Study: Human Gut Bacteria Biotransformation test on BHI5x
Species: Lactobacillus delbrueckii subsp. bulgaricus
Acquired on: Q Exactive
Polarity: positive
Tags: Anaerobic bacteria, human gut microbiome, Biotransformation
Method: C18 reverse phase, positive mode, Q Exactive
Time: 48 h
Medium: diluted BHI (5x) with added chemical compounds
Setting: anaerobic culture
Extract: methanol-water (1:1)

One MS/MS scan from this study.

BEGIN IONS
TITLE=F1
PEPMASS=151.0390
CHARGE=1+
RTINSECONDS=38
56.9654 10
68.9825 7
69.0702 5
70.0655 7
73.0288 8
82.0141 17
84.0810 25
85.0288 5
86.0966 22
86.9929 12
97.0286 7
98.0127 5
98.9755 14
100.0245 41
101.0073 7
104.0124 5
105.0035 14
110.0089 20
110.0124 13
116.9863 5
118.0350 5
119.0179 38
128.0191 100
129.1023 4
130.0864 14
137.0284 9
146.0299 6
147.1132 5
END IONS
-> Fragments with one fitting formula: 97.0286 C5H5O2+, 84.0810 C5H10N+, 73.0288 C3H5O2+.
